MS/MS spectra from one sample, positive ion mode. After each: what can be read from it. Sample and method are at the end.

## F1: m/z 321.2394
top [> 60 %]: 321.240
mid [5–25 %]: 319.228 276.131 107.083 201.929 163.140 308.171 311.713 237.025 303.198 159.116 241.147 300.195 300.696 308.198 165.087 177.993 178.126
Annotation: Ion formula C18H34NaO3+; adduct and structure open. This ion alone may not settle the call. Eluted at 446 s.

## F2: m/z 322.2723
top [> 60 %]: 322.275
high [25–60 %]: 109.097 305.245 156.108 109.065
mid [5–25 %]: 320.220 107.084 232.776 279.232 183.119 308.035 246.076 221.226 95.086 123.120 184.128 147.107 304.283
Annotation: Best ion formula, uncertain: C20H36NO2+. Eluted at 457 s.

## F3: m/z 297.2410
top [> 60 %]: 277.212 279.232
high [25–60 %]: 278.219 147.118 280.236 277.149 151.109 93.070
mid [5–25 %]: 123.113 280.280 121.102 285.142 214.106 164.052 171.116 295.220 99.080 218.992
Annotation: Best ion formula, uncertain: C18H33O3+. Much of the strong signal is not assigned to this ion. Eluted at 455 s.

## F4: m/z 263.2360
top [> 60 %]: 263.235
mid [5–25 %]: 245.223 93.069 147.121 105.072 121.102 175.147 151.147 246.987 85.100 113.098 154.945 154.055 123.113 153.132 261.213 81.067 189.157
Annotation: Ion formula C18H31O+; adduct and structure open. Eluted at 455 s.

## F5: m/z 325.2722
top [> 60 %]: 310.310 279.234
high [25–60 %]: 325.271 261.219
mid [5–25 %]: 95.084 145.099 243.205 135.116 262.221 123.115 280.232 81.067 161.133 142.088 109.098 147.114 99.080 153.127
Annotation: Ion formula C20H37O3+; adduct and structure open. This scan alone may not settle the call. Eluted at 453 s.

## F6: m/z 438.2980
top [> 60 %]: 438.297 [precursor]
mid [5–25 %]: 266.284 [C18H36N+] 284.293 [C18H38NO+] 267.291
low [≤ 5 %]: 420.286 [C21H43NO5P+] 364.269 203.178 [C15H23+] 395.252 [C19H40O6P+] 285.303 175.145 149.130 191.180 436.309 137.061 155.010 [C3H8O5P+] 301.209 436.356 95.082
Annotation: A weak lead: LPE O-16:1, C21H44NO6P, [M+H]+. Eluted at 448 s.

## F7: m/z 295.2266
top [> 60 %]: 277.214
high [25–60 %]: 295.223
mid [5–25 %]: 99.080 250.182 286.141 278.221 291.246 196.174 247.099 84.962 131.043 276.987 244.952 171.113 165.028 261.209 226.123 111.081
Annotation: Ion formula C18H31O3+; adduct and structure open. Much of the strong signal is not assigned to this ion. Eluted at 451 s.

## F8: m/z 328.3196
top [> 60 %]: 310.309 [C20H40NO+]
mid [5–25 %]: 311.309 280.298 [C19H38N+] 328.317 [precursor] 95.085 [C7H11+] 292.299 [C20H38N+]
low [≤ 5 %]: 312.254 281.301 257.145 121.100
Annotation: Likely formula C20H41NO2 ([M+H]+, ion C20H42NO2+). Eluted at 451 s.
Structure candidates for C20H41NO2 [M+H]+, most likely first: N,N-Dimethylsphingosine, CCCCCCCCCCCCCC=CC(O)C(CO)N(C)C, p=0.21; NAE 18:0, CCCCCCCCCCCCCCCCCC(=O)NCCO, p=0.04; 6-(tetradecylamino)hexanoic acid, CCCCCCCCCCCCCCNCCCCCC(=O)O, p=0.04; none of these, p=0.71

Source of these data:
Source: Mus musculus
MS platform: maXis
Preparation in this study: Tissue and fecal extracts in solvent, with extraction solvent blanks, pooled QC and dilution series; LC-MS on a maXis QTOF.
Study design: Untargeted metabolomics of mouse tissues (feces, cecum, small and fetal intestine, placenta, brain) in a murine model of autism. Dams were given Streptococcus or saline, and PIC or saline control treatments, and offspring and maternal samples were profiled.
Treatment: control with PIC
Material: feces
Title: CalTech murine model autism study
Accession: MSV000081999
